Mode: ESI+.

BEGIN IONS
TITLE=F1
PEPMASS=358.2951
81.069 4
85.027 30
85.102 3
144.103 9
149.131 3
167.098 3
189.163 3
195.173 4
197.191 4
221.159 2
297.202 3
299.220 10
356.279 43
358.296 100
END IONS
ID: Best ion formula, uncertain: C20H40NO4+. This scan alone may not settle the call. Elutes at 5.4 min.

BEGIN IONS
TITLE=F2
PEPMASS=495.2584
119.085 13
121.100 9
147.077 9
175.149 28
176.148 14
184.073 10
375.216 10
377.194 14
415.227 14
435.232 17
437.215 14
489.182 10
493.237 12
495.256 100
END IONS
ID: Small ions: 119.085 C9H11+. Formula: undetermined. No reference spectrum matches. Elutes at 5.4 min.

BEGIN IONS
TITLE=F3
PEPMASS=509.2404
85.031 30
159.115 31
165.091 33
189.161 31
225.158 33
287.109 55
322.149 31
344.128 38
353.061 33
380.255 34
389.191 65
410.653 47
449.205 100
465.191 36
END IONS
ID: Formula: undetermined. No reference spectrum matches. Elutes at 5.4 min.

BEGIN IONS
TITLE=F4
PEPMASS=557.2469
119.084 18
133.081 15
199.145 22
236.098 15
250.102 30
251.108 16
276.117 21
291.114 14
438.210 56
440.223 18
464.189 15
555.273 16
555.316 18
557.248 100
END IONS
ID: Formula: undetermined. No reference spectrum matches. Elutes at 5.4 min.

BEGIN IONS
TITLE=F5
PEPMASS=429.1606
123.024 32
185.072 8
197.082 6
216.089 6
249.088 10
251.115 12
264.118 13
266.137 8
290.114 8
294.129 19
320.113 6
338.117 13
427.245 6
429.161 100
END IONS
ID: Formula: undetermined. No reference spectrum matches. Elutes at 5.5 min.

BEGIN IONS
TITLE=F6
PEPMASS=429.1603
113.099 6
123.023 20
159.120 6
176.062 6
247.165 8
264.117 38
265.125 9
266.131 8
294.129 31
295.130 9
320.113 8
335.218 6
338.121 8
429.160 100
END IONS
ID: Formula: undetermined. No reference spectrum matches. Elutes at 5.5 min.

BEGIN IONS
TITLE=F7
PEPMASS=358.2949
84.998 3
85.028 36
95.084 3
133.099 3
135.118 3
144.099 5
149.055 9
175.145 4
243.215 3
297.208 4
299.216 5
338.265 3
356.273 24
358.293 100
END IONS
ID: Best ion formula, uncertain: C20H40NO4+. Elutes at 5.5 min.

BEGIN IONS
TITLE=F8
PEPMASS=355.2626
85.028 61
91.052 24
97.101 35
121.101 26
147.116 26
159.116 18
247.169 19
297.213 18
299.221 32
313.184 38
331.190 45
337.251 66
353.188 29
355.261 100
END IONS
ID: Composition C24H35O2+; not identified further. Elutes at 5.5 min.

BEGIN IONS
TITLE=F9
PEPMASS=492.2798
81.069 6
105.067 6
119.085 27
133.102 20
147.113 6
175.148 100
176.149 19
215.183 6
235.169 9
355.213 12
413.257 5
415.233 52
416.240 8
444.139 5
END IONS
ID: C23H42NO10+; most likely C23H38O10 as [M+NH4]+. No structure assigned. This scan alone may not settle the call. Confidence 0.87. Elutes at 5.5 min.
Peak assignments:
- 119.085 C9H11+
- 175.148 C13H19+
- 235.169 C15H23O2+
- 355.213 C22H29NO3+•
- 415.233 C21H35O8+

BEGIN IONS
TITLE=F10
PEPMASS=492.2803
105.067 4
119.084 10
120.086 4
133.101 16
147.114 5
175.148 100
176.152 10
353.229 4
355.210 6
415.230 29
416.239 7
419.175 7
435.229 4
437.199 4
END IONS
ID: C23H42NO10+; most likely C23H38O10 as [M+NH4]+. No structure assigned. Confidence 0.84. Elutes at 5.5 min.
Peak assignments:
- 133.101 C10H13+
- 175.148 C13H19+
- 355.210 C19H31O6+
- 415.230 C21H35O8+
Structure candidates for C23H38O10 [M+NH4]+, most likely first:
- (4,6,7,9-tetraacetyloxy-5-propyldecan-2-yl) acetate, CCCC(C(CC(C)OC(C)=O)OC(C)=O)C(OC(C)=O)C(CC(C)OC(C)=O)OC(C)=O, p=9%
- CCCC(CC(CC(CC(CC(C)OC(C)=O)OC(C)=O)OC(C)=O)OC(C)=O)OC(C)=O (in silico), p=5%
- none of these, p=86%

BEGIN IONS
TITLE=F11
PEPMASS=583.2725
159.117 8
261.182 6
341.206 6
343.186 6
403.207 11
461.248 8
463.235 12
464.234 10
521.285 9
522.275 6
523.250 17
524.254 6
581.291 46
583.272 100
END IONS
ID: Best ion formula, uncertain: C27H44NaO12+. Elutes at 5.5 min.

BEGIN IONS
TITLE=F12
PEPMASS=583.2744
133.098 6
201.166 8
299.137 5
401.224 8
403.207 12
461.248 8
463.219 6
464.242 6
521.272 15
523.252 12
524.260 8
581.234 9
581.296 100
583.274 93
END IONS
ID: Best ion formula, uncertain: C27H44NaO12+. This scan alone may not settle the call. Elutes at 5.6 min.

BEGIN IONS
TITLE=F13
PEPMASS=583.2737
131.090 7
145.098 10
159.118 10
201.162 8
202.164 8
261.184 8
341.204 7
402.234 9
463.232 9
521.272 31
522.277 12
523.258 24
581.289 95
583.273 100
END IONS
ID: Best ion formula, uncertain: C29H43O12+. This scan alone may not settle the call. Elutes at 5.6 min.

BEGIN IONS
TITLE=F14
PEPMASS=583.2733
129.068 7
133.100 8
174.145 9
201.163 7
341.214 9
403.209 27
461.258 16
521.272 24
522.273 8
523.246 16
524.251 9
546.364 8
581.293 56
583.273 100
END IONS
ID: Best ion formula, uncertain: C27H44NaO12+. This scan alone may not settle the call. Elutes at 5.6 min.

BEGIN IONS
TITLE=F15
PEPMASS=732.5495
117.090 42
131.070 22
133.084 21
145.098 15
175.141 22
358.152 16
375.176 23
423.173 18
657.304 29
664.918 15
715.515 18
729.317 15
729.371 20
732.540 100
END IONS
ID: Best ion formula, uncertain: C36H78NO13+. This scan alone may not settle the call. Elutes at 5.6 min.

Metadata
Sample origin: Homo sapiens
Instrument: maXis
Study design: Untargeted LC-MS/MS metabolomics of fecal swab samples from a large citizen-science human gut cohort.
Material: feces
Clinical group: unhealthy (not otherwise specified)
Extract: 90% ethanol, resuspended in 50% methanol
Title: AmericanGut3K dataset
Repository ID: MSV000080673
